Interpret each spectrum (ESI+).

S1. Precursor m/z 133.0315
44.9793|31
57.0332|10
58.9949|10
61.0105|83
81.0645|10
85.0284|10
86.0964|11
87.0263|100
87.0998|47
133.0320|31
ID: Precursor loses CH2O2 to 87.0263. Low-mass fragments fit 85.0284 C4H5O2+, 57.0332 C3H5O+. No formula scored well. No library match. The spectrum may be mixed. tR 1148 s. Collision energy 50.

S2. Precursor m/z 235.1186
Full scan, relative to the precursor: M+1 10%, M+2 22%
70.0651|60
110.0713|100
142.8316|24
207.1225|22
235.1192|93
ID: [M+H]+ of C11H14N4O2; best candidate, uncertain: Cyclo(his-pro), O=C1C(Cc2cnc[nH]2)N=C(O)C2CCCN12. Likely class: Carboxylic acids and derivatives. (p = 0.63). tR 1148 s. Collision energy 50.
Candidates for C11H14N4O2 [M+H]+, with the chance of each: Cyclo(his-pro), O=C1C(Cc2cnc[nH]2)N=C(O)C2CCCN12 (0.63) | not listed (0.37)
Peak formulas, by exact mass: 70.0651: C4H8N+ | 110.0713: C5H8N3+ | 235.1192: precursor

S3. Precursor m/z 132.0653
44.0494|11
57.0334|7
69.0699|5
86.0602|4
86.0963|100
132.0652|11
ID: Ion formula C5H10NO3+; adduct and structure open. Some main peaks are unassigned, so the spectrum may be mixed. The spectrum may be mixed. tR 1148 s. Collision energy 50.

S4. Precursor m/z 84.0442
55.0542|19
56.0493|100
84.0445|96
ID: C4H6NO+; most likely C4H5NO as [M+H]+. No structure assigned. (p = 0.80) The spectrum may be mixed. tR 1147 s. Collision energy 50.
Peak formulas, by exact mass: 56.0493: C3H6N+ (CO lost) | 84.0445: precursor

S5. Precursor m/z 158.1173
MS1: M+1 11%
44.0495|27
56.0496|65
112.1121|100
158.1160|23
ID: C8H16NO2+; most likely C8H15NO2 as [M+H]+. No structure assigned. Likely class: Carboxylic acids and derivatives. (p = 0.77). tR 1148 s. Collision energy 50.
Peak formulas, by exact mass: 44.0495: C2H6N+ | 56.0496: C3H6N+ | 112.1121: C7H14N+ (CH2O2 lost) | 158.1160: precursor

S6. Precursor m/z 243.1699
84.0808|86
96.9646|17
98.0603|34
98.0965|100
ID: C12H23N2O3+; most likely C12H22N2O3 as [M+H]+. No structure assigned. (p = 0.77) The spectrum may be mixed. tR 1147 s. Collision energy 50.
Peak formulas, by exact mass: 84.0808: C5H10N+ | 98.0603: C5H8NO+ | 98.0965: C6H12N+

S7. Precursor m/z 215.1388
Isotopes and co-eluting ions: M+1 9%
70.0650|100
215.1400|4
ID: [M+H]+ of C10H18N2O3; probably H-Pro-Val-OH, CC(C)C(NC(=O)C1CCCN1)C(=O)O or a near isomer. Likely class: Carboxylic acids and derivatives. (p = 0.77). tR 1147 s. Collision energy 50.
Candidates for C10H18N2O3 [M+H]+, with the chance of each: H-Pro-Val-OH, CC(C)C(NC(=O)C1CCCN1)C(=O)O (0.77) | not listed (0.23)
Peak formulas, by exact mass: 70.0650: C4H8N+ | 215.1400: precursor

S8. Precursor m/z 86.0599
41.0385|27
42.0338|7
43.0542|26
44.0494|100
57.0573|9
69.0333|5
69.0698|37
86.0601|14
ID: C4H8NO+; most likely C4H7NO as [M+H]+. No structure assigned. (p = 0.89) The spectrum may be mixed. tR 1147 s. Collision energy 50.
Candidates for C4H7NO [M+H]+, with the chance of each: pyrrolidin-3-one, O=C1CCNC1 (0.10) | 2-methylazetidin-3-one, CC1NCC1=O (0.03) | not listed (0.87)
Peak formulas, by exact mass: 41.0385: C3H5+ (CH3NO lost) | 42.0338: C2H4N+ (C2H4O lost) | 43.0542: C3H7+ (HNCO lost) | 44.0494: C2H6N+ (C2H2O lost) | 69.0333: C4H5O+ (NH3 lost) | 86.0601: precursor

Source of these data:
Mass spectrometer: Thermo Orbitrap Exploris 240
Sample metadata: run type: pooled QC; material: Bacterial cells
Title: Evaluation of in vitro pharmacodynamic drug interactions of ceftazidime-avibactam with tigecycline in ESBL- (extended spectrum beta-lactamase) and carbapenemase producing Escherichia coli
